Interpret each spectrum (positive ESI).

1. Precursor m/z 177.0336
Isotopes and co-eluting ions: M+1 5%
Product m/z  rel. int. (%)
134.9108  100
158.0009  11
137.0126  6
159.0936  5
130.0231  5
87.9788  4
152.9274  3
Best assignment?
Likely inorganic or metal-containing ion. A better scan would help confirm this. It comes off at 153 s. Energy setting: 35.

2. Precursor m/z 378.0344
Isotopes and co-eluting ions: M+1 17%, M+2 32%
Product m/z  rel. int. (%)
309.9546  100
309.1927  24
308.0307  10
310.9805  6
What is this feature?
Likely inorganic or metal-containing ion. A better scan would help confirm this. It comes off at 154 s. Energy setting: 35.

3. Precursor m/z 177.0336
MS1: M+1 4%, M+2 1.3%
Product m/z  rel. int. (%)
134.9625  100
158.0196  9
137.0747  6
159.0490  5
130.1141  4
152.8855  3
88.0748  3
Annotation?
Likely inorganic or metal-containing ion. A better scan would help confirm this. It comes off at 155 s. Energy setting: 35.

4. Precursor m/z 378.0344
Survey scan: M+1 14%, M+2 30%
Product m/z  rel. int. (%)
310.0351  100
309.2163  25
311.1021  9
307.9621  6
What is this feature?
Likely inorganic or metal-containing ion. A better scan would help confirm this. It comes off at 156 s. Energy setting: 35.

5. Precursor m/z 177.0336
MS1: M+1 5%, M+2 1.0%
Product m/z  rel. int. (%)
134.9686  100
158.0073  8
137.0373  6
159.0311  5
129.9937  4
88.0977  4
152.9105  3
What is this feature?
Likely inorganic or metal-containing ion. A better scan would help confirm this. It comes off at 157 s. Energy setting: 35.

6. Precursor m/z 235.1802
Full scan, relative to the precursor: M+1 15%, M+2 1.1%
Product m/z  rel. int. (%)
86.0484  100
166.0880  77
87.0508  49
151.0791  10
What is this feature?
Tentative composition C14H23N2O+. A better scan would help confirm this. Some main peaks are unassigned, so the spectrum may be mixed. It comes off at 157 s. Energy setting: 35.

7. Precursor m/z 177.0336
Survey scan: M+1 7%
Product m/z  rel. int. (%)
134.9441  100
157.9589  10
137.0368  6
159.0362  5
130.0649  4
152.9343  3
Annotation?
Likely inorganic or metal-containing ion. A better scan would help confirm this. It comes off at 159 s. Energy setting: 35.

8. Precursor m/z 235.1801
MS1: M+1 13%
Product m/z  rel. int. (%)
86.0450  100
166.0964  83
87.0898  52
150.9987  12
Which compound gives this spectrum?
Tentative composition C14H23N2O+. A better scan would help confirm this. Some main peaks are unassigned, so the spectrum may be mixed. It comes off at 159 s. Energy setting: 35.

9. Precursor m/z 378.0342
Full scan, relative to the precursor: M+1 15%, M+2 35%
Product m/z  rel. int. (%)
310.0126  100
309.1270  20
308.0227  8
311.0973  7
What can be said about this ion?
Likely inorganic or metal-containing ion. A better scan would help confirm this. It comes off at 160 s. Energy setting: 35.

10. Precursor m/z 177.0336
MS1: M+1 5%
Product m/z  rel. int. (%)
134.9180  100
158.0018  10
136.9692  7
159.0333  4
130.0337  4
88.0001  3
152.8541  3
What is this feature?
Likely inorganic or metal-containing ion. A better scan would help confirm this. It comes off at 161 s. Energy setting: 35.

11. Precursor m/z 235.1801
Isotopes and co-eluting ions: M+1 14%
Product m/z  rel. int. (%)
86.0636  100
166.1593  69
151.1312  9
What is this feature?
Tentative composition C14H23N2O+. A better scan would help confirm this. Some main peaks are unassigned, so the spectrum may be mixed. It comes off at 161 s. Energy setting: 35.

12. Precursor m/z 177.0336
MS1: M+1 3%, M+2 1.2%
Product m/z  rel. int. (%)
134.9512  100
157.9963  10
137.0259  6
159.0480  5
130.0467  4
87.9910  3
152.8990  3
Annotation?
Likely inorganic or metal-containing ion. A better scan would help confirm this. It comes off at 163 s. Energy setting: 35.

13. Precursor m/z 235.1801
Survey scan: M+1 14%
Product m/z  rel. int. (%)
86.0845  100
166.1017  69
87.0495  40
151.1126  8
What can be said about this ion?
Tentative composition C14H23N2O+. A better scan would help confirm this. Some main peaks are unassigned, so the spectrum may be mixed. It comes off at 163 s. Energy setting: 35.

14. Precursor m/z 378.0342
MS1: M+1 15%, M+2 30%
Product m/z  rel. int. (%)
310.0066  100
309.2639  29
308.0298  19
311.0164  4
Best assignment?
Likely inorganic or metal-containing ion. A better scan would help confirm this. It comes off at 164 s. Energy setting: 35.

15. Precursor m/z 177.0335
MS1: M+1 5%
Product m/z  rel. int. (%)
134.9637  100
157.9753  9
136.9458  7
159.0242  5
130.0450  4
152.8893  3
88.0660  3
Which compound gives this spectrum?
Likely inorganic or metal-containing ion. A better scan would help confirm this. It comes off at 165 s. Energy setting: 35.

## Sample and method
Listed for the study as a whole: Jatropha curcas, blank sample
Instrument: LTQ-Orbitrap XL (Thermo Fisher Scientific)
Run details: tissue: fruit; isolate: KDRI2022_SE15_JC0001; dev stage: stage 1 (female flower-buds); organism: Jatropha curcas
Project: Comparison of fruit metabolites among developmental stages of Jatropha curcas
